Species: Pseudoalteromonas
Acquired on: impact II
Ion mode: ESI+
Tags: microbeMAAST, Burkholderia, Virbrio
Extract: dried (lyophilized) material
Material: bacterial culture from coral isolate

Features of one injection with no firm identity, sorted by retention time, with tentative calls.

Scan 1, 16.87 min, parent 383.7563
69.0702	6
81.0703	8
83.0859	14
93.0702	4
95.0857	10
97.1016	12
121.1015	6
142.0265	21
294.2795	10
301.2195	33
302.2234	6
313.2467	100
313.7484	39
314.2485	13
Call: By mass alone: 121.1015 C9H13+, 97.1016 C7H13+, 95.0857 C7H11+, 83.0859 C6H11+, 81.0703 C6H9+, 69.0702 C5H9+.

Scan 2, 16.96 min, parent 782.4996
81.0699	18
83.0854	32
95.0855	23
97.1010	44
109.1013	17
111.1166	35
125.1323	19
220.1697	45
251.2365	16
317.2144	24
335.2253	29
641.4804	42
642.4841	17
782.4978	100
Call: Neutral losses: C2H8NO4P to 641.4804. By mass alone: 125.1323 C9H17+, 111.1166 C8H15+, 109.1013 C8H13+, 97.1010 C7H13+, 95.0855 C7H11+, 83.0854 C6H11+, 81.0699 C6H9+.

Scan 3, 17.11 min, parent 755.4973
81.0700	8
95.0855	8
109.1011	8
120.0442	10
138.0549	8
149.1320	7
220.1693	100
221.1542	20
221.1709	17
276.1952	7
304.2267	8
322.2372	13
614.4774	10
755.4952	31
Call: By mass alone: 149.1320 C11H17+, 138.0549 C7H8NO2+, 109.1011 C8H13+, 95.0855 C7H11+, 81.0700 C6H9+.

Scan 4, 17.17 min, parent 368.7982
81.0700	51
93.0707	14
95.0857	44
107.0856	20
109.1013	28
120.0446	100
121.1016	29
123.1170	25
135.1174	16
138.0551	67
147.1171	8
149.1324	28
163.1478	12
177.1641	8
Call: By mass alone: 163.1478 C12H19+, 149.1324 C11H17+, 147.1171 C11H15+, 138.0551 C7H8NO2+, 123.1170 C9H15+, 121.1016 C9H13+, 109.1013 C8H13+, 107.0856 C8H11+, 95.0857 C7H11+, 81.0700 C6H9+.

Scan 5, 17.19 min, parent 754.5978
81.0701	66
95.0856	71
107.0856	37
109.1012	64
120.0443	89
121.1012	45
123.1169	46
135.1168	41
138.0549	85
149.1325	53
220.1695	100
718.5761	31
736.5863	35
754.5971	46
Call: Neutral losses: H2O to 736.5863, 2 H2O to 718.5761. By mass alone: 149.1325 C11H17+, 138.0549 C7H8NO2+, 135.1168 C10H15+, 123.1169 C9H15+, 121.1012 C9H13+, 109.1012 C8H13+, 107.0856 C8H11+, 95.0856 C7H11+, 81.0701 C6H9+.

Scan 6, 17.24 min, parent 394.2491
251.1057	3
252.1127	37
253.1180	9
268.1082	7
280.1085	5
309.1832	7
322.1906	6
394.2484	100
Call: Candidate ion formulas, none certain: C24H32N3O2+, score 0.35.

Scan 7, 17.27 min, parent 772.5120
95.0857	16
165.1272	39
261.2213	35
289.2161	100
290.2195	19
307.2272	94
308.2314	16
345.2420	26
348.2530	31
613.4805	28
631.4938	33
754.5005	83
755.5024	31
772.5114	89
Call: Neutral losses: H2O to 754.5005, C2H8NO4P to 631.4938. By mass alone: 165.1272 C11H17O+, 95.0857 C7H11+.

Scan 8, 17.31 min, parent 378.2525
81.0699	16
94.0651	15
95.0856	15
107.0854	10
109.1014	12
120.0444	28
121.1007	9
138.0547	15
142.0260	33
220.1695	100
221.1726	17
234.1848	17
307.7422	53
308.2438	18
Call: By mass alone: 138.0547 C7H8NO2+, 121.1007 C9H13+, 109.1014 C8H13+, 107.0854 C8H11+, 95.0856 C7H11+, 94.0651 C6H8N+, 81.0699 C6H9+.

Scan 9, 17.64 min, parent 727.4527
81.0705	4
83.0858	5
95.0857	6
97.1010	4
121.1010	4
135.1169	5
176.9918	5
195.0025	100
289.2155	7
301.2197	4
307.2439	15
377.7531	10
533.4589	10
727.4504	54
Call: By mass alone: 135.1169 C10H15+, 95.0857 C7H11+.

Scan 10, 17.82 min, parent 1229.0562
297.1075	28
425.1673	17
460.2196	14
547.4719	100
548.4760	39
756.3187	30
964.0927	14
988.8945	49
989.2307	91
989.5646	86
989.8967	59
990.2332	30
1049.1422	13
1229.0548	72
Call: Unassigned.

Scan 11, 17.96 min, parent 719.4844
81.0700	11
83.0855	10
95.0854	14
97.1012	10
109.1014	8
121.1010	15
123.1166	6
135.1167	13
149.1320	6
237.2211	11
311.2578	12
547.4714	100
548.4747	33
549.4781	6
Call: Ion formula probably C38H72O10P+.
Peak assignments: 81.0700: C6H9+; 83.0855: C6H11+; 95.0854: C7H11+; 97.1012: C7H13+; 109.1014: C8H13+; 121.1010: C9H13+; 123.1166: C9H15+; 135.1167: C10H15+; 149.1320: C11H17+; 237.2211: C16H29O+; 311.2578: C19H35O3+; 547.4714: C35H63O4+

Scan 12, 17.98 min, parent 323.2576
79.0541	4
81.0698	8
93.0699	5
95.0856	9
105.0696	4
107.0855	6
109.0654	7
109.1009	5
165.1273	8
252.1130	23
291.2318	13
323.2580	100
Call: C20H35O3+; most likely C20H34O3 as [M+H]+. No structure assigned.
Peak assignments: 79.0541: C6H7+; 81.0698: C6H9+; 93.0699: C7H9+; 95.0856: C7H11+; 105.0696: C8H9+; 107.0855: C8H11+; 109.0654: C7H9O+; 109.1009: C8H13+; 165.1273: C11H17O+; 291.2318: C19H31O2+ (loss of CH4O); 323.2580: C20H35O3+ (precursor)

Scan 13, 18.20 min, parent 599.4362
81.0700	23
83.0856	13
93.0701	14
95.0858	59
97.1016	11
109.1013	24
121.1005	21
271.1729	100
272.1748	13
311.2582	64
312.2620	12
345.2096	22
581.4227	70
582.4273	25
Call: By mass alone: 109.1013 C8H13+, 97.1016 C7H13+, 95.0858 C7H11+, 93.0701 C7H9+, 83.0856 C6H11+, 81.0700 C6H9+.

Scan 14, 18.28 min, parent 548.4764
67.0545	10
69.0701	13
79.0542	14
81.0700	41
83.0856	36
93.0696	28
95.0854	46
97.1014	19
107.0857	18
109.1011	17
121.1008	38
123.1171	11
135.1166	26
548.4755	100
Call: By mass alone: 135.1166 C10H15+, 123.1171 C9H15+, 121.1008 C9H13+, 109.1011 C8H13+, 107.0857 C8H11+, 97.1014 C7H13+, 95.0854 C7H11+, 93.0696 C7H9+, 83.0856 C6H11+, 81.0700 C6H9+, 79.0542 C6H7+, 69.0701 C5H9+, 67.0545 C5H7+.

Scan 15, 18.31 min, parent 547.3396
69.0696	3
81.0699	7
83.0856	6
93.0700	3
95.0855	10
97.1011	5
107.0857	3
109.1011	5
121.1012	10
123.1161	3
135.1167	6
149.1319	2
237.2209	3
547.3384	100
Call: Ion formula probably C33H48NaO5+. This ion alone may not settle the call.
Peak assignments: 69.0696: C5H9+; 81.0699: C6H9+; 83.0856: C6H11+; 93.0700: C7H9+; 95.0855: C7H11+; 97.1011: C7H13+; 107.0857: C8H11+; 109.1011: C8H13+; 121.1012: C9H13+; 123.1161: C9H15+; 135.1167: C10H15+; 149.1319: C11H17+; 237.2209: C16H29O+; 547.3384: C33H48NaO5+ (precursor)
